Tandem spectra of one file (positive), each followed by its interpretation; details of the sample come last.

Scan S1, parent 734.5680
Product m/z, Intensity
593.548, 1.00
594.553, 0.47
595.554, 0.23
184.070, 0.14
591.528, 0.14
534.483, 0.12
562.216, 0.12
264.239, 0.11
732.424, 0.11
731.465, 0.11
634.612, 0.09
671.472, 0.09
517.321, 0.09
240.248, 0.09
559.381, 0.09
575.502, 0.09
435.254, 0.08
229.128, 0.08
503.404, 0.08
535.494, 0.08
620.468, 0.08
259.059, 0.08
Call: Ion formula C40H81NO8P+; adduct and structure open. It comes off at 8.5 min.

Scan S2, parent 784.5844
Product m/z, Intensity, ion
184.075, 1.00, C12H10NO+
507.266, 0.12, 
185.075, 0.11, 
568.646, 0.05, 
247.258, 0.05, 
409.290, 0.05, C31H37+
328.762, 0.05, 
659.253, 0.04, 
724.375, 0.04, 
304.889, 0.04, 
377.235, 0.04, 
214.889, 0.04, 
265.249, 0.04, 
723.508, 0.04, 
668.203, 0.04, 
400.328, 0.04, 
449.134, 0.04, 
577.507, 0.04, 
409.150, 0.04, 
727.255, 0.03, 
407.248, 0.03, 
532.787, 0.03, 
Call: Probably PC 36:3, C44H82NO8P, as [M+H]+. (p = 0.83). It comes off at 7.7 min.

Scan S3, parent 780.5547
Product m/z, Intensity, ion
184.075, 1.00, C12H10NO+
597.486, 0.11, 
184.102, 0.11, 
721.462, 0.10, 
575.505, 0.08, C37H67O4+
410.212, 0.05, 
605.497, 0.05, 
777.548, 0.05, 
255.153, 0.05, 
422.918, 0.05, 
777.438, 0.05, 
324.139, 0.05, C23H18NO+
772.560, 0.04, 
780.551, 0.04, C44H79NO8P+ (precursor)
465.232, 0.04, 
245.190, 0.04, C17H25O+
778.734, 0.04, 
616.364, 0.04, 
533.380, 0.04, 
409.342, 0.04, 
193.119, 0.04, 
254.176, 0.04, 
Call: Probably PC 36:5, C44H78NO8P, as [M+H]+. (p = 0.87). It comes off at 8.3 min.

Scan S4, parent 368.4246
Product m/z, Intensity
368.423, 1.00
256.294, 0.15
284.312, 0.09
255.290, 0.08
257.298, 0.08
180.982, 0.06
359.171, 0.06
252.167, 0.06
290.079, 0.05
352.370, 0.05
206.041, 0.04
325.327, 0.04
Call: Best ion formula, uncertain: C25H54N+. It comes off at 8.0 min.

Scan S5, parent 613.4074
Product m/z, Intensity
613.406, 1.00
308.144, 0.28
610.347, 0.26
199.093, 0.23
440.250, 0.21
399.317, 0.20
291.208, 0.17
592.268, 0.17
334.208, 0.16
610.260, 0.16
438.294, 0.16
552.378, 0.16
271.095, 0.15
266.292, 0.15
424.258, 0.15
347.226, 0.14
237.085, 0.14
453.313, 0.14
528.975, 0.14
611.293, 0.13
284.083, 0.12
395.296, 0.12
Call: Ion formula C35H58NaO7+; adduct and structure open. Another ion of the same compound would help confirm this. It comes off at 8.0 min.

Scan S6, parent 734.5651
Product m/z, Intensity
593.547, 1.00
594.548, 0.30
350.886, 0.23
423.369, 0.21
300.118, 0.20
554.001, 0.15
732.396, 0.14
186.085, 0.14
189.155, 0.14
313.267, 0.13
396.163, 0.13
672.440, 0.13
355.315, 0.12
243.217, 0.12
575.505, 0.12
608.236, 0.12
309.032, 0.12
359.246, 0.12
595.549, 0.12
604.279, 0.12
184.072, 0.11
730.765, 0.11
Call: Ion formula C40H81NO8P+; adduct and structure open. This scan alone may not settle the call. It comes off at 8.1 min.

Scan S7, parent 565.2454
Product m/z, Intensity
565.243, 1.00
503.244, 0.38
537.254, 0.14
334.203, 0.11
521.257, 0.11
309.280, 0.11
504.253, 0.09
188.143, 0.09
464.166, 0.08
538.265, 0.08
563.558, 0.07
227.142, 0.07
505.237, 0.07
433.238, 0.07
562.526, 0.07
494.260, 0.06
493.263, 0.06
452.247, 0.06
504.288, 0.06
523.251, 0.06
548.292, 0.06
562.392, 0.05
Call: Neutral losses: CO2 to 521.257. It comes off at 8.6 min.

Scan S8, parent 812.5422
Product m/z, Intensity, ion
184.074, 1.00, C5H15NO4P+
185.077, 0.12, 
304.139, 0.11, C13H22NO7+
551.494, 0.10, 
330.046, 0.08, 
575.363, 0.08, 
331.210, 0.08, C17H31O6+
439.228, 0.08, C30H31O3+
791.504, 0.07, 
519.277, 0.07, 
309.276, 0.07, 
436.309, 0.07, 
412.354, 0.07, 
637.514, 0.06, C35H74O7P+ (loss of C9H5NO3)
645.219, 0.06, 
445.176, 0.06, C24H30O6P+
451.367, 0.06, 
583.365, 0.06, 
219.109, 0.06, 
751.377, 0.06, 
428.389, 0.06, C29H50NO+
496.285, 0.06, 
Call: Probably PC 36:5;O2, C44H78NO10P, as [M+H]+. (p = 0.74). It comes off at 8.4 min.

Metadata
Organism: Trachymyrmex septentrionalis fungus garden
MS platform: maXis
Extract: dichloromethane/methanol
Method: C18 reversed phase, ESI, maXis Q-TOF
Material: fungus garden
Study: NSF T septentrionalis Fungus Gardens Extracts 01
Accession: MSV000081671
